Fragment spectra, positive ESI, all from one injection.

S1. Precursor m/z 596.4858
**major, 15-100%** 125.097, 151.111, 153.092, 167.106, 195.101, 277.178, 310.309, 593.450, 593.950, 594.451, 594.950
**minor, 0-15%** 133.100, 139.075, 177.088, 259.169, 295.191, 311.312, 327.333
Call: Composition C35H66NO6+; not identified further. A better scan would help confirm this. Retention 9.0 min.

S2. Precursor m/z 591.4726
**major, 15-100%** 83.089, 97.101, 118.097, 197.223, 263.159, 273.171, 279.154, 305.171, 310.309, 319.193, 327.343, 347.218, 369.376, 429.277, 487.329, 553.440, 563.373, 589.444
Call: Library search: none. No confident formula. Low-mass fragments fit 118.097 C4H12N3O+, 97.101 C7H13+. Retention 9.1 min.

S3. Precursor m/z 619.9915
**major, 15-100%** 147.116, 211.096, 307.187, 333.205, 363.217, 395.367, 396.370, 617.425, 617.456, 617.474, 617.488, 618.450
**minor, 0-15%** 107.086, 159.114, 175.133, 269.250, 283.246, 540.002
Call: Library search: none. No confident formula. Low-mass fragments fit 147.116 C11H15+, 107.086 C8H11+. Retention 9.2 min.

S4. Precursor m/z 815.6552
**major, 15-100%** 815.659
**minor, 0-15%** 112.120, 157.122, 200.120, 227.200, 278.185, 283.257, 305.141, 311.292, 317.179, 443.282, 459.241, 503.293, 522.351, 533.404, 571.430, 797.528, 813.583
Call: Ion formula probably C45H92NaO10+. This ion alone may not settle the call. Retention 9.3 min.

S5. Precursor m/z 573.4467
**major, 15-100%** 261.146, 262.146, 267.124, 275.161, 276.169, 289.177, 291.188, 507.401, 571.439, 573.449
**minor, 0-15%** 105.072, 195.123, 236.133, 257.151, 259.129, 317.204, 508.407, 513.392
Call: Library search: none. No confident formula. Retention 9.3 min.

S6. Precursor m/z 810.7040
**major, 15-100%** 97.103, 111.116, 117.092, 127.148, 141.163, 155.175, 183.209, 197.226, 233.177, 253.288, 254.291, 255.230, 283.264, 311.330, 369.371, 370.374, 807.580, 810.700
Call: Ion formula probably C45H96NO10+. Retention 9.3 min.

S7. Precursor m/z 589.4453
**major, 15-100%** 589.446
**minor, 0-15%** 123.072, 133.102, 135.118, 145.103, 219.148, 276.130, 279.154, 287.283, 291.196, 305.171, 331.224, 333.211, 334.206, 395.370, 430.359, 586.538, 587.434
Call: Ion formula probably C36H61O6+. A better scan would help confirm this. Retention 9.3 min.

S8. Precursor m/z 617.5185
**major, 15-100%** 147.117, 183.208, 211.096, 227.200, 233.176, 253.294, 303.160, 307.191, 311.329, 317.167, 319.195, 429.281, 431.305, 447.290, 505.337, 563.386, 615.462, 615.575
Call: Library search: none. No confident formula. Low-mass fragments fit 147.117 C11H15+. Retention 9.3 min.

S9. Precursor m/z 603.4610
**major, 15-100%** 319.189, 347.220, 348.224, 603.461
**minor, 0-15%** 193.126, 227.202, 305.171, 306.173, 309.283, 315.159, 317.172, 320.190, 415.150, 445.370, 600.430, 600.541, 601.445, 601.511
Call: Ion formula probably C37H63O6+. Retention 9.3 min.
Peaks: 603.461 = precursor | 445.370 = C29H49O3+ loss of C8H14O3 | 347.220 = C21H31O4+ | 319.189 = C19H27O4+ | 315.159 = C19H23O4+ | 227.202 = C14H27O2+

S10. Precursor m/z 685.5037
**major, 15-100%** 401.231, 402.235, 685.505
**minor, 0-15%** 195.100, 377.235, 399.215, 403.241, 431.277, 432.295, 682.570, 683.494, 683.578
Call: Ion formula probably C40H70NaO7+. Retention 9.4 min.
Peaks: 685.505 = precursor | 401.231 = C22H34NaO5+

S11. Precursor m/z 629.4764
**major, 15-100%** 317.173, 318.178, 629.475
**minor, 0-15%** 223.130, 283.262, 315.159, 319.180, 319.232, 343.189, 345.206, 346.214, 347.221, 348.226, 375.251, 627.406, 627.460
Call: Ion formula probably C37H66NaO6+. This ion alone may not settle the call. Retention 9.4 min.

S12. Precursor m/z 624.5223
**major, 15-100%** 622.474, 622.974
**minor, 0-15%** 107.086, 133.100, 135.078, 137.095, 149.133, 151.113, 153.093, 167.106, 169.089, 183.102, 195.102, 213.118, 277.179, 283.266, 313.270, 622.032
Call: Ion formula probably C37H70NO6+. A better scan would help confirm this. Much of the strong signal is not assigned to this ion. Retention 9.4 min.

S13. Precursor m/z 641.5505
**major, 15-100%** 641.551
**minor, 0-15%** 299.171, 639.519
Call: Ion formula probably C40H74NaO4+. This ion alone may not settle the call. Retention 9.9 min.

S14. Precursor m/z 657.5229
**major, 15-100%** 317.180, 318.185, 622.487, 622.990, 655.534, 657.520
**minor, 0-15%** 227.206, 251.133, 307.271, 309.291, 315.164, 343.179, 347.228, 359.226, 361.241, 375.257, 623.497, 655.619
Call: Ion formula probably C40H74KO4+. This ion alone may not settle the call. Much of the strong signal is not assigned to this ion. Retention 9.9 min.

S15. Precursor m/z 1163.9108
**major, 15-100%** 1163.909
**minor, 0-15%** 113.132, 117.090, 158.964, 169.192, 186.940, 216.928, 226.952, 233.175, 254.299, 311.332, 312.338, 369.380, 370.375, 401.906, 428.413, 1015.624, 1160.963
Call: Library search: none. No confident formula. Low-mass fragments fit 113.132 C8H17+. Retention 9.9 min.

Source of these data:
Species: Homo sapiens
Instrument: maXis
Side: Right
Method: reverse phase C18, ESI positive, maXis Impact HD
Time: clinic visit
Material: hand skin swab
Treatment: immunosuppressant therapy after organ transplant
Clinical group: transplant recipients, chronic illness
Extract: methanol 100%
Dataset: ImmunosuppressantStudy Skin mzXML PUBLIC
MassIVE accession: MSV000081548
